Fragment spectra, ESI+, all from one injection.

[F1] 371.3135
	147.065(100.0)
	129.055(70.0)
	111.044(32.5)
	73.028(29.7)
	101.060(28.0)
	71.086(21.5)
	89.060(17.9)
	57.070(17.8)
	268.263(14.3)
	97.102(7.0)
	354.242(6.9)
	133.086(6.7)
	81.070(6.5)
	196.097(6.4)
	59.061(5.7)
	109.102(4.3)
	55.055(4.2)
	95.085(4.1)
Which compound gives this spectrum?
Small ions: 133.086 C6H13O3+, 129.055 C6H9O3+, 111.044 C6H7O2+, 101.060 C5H9O2+, 97.102 C7H13+, 89.060 C4H9O2+, 81.070 C6H9+, 73.028 C3H5O2+, 71.086 C5H11+, 59.061 C2H7N2+, 57.070 C4H9+. Often a marker: 89.060 (polyethylene glycol unit); isomers are possible. RT 366 s.

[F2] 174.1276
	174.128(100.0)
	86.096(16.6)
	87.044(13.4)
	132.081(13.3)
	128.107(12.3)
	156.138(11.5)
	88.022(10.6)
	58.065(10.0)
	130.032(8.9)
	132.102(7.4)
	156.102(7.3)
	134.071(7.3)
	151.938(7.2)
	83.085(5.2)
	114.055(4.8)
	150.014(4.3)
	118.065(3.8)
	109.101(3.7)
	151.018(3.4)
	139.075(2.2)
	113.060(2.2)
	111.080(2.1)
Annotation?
Best ion formula, uncertain: C12H16N+. RT 379 s.

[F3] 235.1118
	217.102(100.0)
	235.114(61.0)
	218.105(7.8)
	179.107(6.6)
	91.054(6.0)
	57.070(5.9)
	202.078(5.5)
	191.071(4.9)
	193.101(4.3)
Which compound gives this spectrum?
Formula candidates: C17H15O+ (57% of fragment height). Under C17H15O+: fragments: 217.102 C17H13+, 193.101 C15H13+, 91.054 C7H7+. Neutral losses: H2O to 217.102. RT 370 s.

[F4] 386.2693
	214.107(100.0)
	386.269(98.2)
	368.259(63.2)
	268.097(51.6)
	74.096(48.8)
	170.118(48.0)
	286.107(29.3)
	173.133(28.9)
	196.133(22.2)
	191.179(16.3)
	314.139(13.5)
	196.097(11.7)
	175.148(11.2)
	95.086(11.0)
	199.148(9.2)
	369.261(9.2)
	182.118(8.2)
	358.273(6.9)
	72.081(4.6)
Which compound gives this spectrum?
C24H36NO3+; most likely C24H35NO3 as [M+H]+. No structure assigned. Estimated probability 0.88. RT 350 s.
Peak formulas, by exact mass: 386.269 precursor; 368.259 C24H34NO2+ (loss of H2O); 358.273 C23H36NO2+ (loss of CO); 199.148 C15H19+; 196.133 C11H18NO2+; 196.097 C10H14NO3+; 191.179 C14H23+; 182.118 C10H16NO2+; 175.148 C13H19+; 173.133 C13H17+; 170.118 C9H16NO2+; 95.086 C7H11+; 74.096 C4H12N+; 72.081 C4H10N+

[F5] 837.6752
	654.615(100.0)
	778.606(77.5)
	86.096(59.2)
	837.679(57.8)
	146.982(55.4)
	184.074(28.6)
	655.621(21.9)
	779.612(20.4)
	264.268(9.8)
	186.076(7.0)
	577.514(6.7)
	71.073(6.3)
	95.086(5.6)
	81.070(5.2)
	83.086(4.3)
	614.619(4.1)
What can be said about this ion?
Small ions: 95.086 C7H11+, 86.096 C5H12N+, 81.070 C6H9+. RT 480 s.

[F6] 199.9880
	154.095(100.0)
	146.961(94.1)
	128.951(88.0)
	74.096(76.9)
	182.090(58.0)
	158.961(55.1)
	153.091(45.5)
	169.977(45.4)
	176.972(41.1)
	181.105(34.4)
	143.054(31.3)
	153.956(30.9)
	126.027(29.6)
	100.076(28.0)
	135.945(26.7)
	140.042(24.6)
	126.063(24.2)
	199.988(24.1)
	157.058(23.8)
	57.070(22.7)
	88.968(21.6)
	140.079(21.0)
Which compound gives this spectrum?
Neutral losses: CH2O to 169.977. RT 357 s.

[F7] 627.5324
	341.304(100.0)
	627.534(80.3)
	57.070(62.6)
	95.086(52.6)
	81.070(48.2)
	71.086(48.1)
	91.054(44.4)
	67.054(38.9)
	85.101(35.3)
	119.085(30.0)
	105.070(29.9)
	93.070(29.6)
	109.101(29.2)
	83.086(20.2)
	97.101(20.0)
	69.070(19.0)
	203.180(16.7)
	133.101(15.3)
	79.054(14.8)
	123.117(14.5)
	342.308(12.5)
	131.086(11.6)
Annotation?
Best ion formula, uncertain: C41H71O4+. Estimated probability 0.51. RT 376 s.
Peak formulas, by exact mass: 627.534 precursor; 341.304 C21H41O3+; 203.180 C15H23+; 133.101 C10H13+; 131.086 C10H11+; 123.117 C9H15+; 119.085 C9H11+; 109.101 C8H13+; 105.070 C8H9+; 97.101 C7H13+; 95.086 C7H11+; 93.070 C7H9+; 91.054 C7H7+; 85.101 C6H13+; 83.086 C6H11+; 81.070 C6H9+; 79.054 C6H7+; 71.086 C5H11+; 69.070 C5H9+; 67.054 C5H7+; 57.070 C4H9+

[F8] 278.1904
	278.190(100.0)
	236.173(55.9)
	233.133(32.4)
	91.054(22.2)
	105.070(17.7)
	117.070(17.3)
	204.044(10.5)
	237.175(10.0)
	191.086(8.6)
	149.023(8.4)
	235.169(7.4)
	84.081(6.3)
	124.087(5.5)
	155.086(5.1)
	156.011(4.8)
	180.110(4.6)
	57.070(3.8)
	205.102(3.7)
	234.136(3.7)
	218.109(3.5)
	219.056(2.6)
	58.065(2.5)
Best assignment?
The ion is C20H24N+. Likely class: Dibenzocycloheptenes. Estimated probability 1.00. RT 392 s.
Peak formulas, by exact mass: 278.190 precursor; 233.133 C18H17+ (loss of C2H7N); 205.102 C16H13+ (loss of C4H11N); 191.086 C15H11+ (loss of C5H13N); 155.086 C12H11+; 117.070 C9H9+; 105.070 C8H9+; 91.054 C7H7+; 84.081 C5H10N+; 58.065 C3H8N+; 57.070 C4H9+

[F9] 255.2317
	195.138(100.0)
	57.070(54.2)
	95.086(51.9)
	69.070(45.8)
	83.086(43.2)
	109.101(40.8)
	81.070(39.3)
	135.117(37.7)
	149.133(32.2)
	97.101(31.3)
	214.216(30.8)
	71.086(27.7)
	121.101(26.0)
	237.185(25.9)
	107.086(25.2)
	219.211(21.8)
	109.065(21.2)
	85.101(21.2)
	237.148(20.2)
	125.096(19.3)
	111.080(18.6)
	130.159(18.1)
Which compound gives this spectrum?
The ion is C16H31O2+. Likely class: Fatty Acyls. Estimated probability 1.00. RT 429 s.
Peak formulas, by exact mass: 219.211 C16H27+ (loss of 2 H2O); 135.117 C10H15+; 125.096 C8H13O+; 121.101 C9H13+; 111.080 C7H11O+; 109.101 C8H13+; 109.065 C7H9O+; 107.086 C8H11+; 97.101 C7H13+; 95.086 C7H11+; 85.101 C6H13+; 83.086 C6H11+; 81.070 C6H9+; 71.086 C5H11+; 69.070 C5H9+; 57.070 C4H9+

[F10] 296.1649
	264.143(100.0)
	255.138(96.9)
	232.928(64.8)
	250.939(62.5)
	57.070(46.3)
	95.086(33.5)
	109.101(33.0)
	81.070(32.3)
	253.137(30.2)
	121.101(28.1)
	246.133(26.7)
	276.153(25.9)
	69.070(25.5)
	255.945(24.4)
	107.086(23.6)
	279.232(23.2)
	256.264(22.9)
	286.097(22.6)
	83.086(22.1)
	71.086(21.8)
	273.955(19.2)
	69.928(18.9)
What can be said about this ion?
Small ions: 121.101 C9H13+, 109.101 C8H13+, 107.086 C8H11+, 95.086 C7H11+, 83.086 C6H11+, 81.070 C6H9+, 71.086 C5H11+, 69.070 C5H9+, 57.070 C4H9+. RT 376 s.

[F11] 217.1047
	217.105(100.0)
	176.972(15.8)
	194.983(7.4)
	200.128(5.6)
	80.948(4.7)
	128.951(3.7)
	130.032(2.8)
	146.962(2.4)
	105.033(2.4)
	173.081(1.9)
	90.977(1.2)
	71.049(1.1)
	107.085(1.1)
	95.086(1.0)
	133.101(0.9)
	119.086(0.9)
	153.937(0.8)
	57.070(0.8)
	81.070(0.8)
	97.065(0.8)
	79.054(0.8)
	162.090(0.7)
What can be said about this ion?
Best ion formula, uncertain: C8H18NaO5+. The call may need more than this one scan. RT 359 s.

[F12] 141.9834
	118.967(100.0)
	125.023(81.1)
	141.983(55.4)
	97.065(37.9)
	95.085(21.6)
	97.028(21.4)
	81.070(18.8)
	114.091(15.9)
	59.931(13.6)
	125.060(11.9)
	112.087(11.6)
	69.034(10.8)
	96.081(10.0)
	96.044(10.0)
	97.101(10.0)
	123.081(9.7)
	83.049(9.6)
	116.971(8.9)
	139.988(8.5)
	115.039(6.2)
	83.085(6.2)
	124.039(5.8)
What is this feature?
Unassigned. RT 439 s.

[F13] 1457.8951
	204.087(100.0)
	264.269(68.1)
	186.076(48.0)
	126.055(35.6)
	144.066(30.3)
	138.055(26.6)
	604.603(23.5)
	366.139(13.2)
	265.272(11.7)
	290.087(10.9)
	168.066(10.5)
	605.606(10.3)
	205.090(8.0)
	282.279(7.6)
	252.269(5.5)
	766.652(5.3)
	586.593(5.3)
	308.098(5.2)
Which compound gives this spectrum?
C71H130N3O27+; most likely C71H129N3O27 as [M+H]+. No structure assigned. What was isolated is the M+1 isotope of that ion. Estimated probability 0.76. RT 500 s.

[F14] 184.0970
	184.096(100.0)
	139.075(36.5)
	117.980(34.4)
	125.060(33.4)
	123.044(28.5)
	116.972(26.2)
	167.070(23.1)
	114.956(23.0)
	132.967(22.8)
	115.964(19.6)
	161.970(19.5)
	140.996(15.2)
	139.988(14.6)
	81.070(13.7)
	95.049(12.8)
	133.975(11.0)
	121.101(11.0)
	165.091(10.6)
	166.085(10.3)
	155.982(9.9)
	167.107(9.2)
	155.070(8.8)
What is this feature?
The ion is C9H14NO3+. RT 442 s.

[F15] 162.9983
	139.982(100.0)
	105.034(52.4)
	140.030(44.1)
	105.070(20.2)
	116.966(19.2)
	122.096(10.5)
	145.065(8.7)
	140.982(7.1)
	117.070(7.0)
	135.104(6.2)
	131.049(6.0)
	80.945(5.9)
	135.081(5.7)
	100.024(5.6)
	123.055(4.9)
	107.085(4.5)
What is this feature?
No confident match or formula. RT 349 s.

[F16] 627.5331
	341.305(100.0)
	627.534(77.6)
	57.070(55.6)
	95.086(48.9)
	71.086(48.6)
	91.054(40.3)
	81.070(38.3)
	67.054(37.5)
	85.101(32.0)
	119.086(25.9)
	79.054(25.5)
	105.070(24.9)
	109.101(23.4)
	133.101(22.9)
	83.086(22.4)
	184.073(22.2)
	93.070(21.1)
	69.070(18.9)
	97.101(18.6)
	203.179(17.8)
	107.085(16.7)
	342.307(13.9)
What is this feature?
Best ion formula, uncertain: C41H71O4+. Estimated probability 0.51. RT 422 s.
Peak formulas, by exact mass: 627.534 precursor; 341.305 C21H41O3+; 203.179 C15H23+; 184.073 C9H12O4+•; 133.101 C10H13+; 119.086 C9H11+; 109.101 C8H13+; 107.085 C8H11+; 105.070 C8H9+; 97.101 C7H13+; 95.086 C7H11+; 93.070 C7H9+; 91.054 C7H7+; 85.101 C6H13+; 83.086 C6H11+; 81.070 C6H9+; 79.054 C6H7+; 71.086 C5H11+; 69.070 C5H9+; 67.054 C5H7+; 57.070 C4H9+

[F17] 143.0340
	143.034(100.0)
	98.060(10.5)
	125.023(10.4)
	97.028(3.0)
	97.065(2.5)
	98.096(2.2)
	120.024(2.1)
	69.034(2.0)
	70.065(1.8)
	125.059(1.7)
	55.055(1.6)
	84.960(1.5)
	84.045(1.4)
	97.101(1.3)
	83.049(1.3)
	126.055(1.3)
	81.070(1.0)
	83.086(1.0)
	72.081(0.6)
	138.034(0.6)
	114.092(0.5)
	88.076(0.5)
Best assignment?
Neutral losses: H2O to 125.023, CH2O2 to 97.028, C2H2O3 to 69.034. Small ions: 125.023 C6H5O3+, 97.028 C5H5O2+, 83.049 C5H7O+, 69.034 C4H5O+, 55.055 C4H7+. RT 354 s.

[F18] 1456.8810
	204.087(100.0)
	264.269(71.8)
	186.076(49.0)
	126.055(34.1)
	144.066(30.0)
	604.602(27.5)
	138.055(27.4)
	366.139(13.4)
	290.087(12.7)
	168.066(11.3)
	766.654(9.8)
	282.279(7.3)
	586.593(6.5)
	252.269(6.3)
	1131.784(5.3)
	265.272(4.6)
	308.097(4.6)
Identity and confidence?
Small ions: 168.066 C8H10NO3+, 144.066 C6H10NO3+, 138.055 C7H8NO2+, 126.055 C6H8NO2+. RT 477 s.

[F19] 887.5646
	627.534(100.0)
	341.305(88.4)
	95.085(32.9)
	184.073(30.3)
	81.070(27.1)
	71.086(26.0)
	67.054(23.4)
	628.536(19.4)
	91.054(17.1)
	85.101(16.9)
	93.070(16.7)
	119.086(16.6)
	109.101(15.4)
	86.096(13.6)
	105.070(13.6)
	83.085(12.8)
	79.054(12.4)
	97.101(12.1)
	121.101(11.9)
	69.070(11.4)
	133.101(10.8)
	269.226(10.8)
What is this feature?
Small ions: 133.101 C10H13+, 121.101 C9H13+, 119.086 C9H11+, 109.101 C8H13+, 105.070 C8H9+, 97.101 C7H13+, 95.085 C7H11+, 93.070 C7H9+, 91.054 C7H7+, 86.096 C5H12N+, 85.101 C6H13+, 83.085 C6H11+, 81.070 C6H9+, 79.054 C6H7+, 71.086 C5H11+, 69.070 C5H9+, 67.054 C5H7+. Often a marker: 91.054 (benzyl or tropylium); isomers are possible. RT 499 s.

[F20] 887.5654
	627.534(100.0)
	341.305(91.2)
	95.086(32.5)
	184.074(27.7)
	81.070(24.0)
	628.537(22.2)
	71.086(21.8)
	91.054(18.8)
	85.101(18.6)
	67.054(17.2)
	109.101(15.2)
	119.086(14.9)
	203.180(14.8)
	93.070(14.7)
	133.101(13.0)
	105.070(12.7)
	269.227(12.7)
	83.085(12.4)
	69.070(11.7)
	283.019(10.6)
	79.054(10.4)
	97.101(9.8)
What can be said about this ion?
A weak lead: PI 38:4, C47H83O13P, [M+H]+. Estimated probability 0.58. RT 474 s.
Peak formulas, by exact mass: 627.534 C41H71O4+; 341.305 C21H41O3+; 269.227 C20H29+; 203.180 C15H23+; 184.074 C9H12O4+•; 133.101 C10H13+; 119.086 C9H11+; 109.101 C8H13+; 105.070 C8H9+; 97.101 C7H13+; 95.086 C7H11+; 93.070 C7H9+; 91.054 C7H7+; 85.101 C6H13+; 83.085 C6H11+; 81.070 C6H9+; 79.054 C6H7+; 71.086 C5H11+; 69.070 C5H9+; 67.054 C5H7+

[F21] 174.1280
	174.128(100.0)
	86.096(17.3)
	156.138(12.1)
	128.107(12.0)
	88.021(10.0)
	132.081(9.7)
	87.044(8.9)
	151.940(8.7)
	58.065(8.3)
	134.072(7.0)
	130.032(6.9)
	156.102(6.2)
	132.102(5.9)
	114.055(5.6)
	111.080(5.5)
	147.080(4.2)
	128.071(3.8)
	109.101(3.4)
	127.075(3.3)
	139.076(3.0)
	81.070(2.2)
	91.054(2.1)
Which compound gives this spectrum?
Best ion formula, uncertain: C12H16N+. RT 422 s.

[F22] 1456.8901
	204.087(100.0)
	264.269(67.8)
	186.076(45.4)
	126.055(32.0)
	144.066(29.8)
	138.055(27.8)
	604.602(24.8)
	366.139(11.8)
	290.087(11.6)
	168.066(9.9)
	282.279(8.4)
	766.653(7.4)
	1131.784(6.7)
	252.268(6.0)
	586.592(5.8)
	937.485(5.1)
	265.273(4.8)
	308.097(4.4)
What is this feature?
[M+H]+ of C71H129N3O27; a weak lead is CCCCCCCCCCCCCC=CC(O)C(COC1OC(CO)C(OC2OC(CO)C(OC3OC(CO)C(O)C(O)C3NC(C)=O)C(OC3(C(=O)O)CC(O)C(NC(=O)CO)C(C(O)C(O)CO)O3)C2O)C(O)C1O)NC(=O)CCCCCCCCCCCCCCCCCCCCC or something close to it. Likely class: Sphingolipids. Estimated probability 0.52. RT 443 s.
Chance of each structure for C71H129N3O27 [M+H]+: CCCCCCCCCCCCCC=CC(O)C(COC1OC(CO)C(OC2OC(CO)C(OC3OC(CO)C(O)C(O)C3NC(C)=O)C(OC3(C(=O)O)CC(O)C(NC(=O)CO)C(C(O)C(O)CO)O3)C2O)C(O)C1O)NC(=O)CCCCCCCCCCCCCCCCCCCCC: 46%; something else: 54%
Peak formulas, by exact mass: 366.139 C14H24NO10+; 308.097 C11H18NO9+; 290.087 C11H16NO8+; 282.279 C18H36NO+; 264.269 C18H34N+; 252.268 C17H34N+; 204.087 C8H14NO5+; 186.076 C8H12NO4+; 168.066 C8H10NO3+; 144.066 C6H10NO3+; 138.055 C7H8NO2+; 126.055 C6H8NO2+

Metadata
MS platform: Q Exactive
Preparation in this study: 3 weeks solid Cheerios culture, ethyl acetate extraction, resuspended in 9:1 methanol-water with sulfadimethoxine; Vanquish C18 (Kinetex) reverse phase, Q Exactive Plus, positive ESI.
Run type: standard
Method: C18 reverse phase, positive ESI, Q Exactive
Extract: ethyl acetate
Title: Chemical and Genetic Fungal Diversity
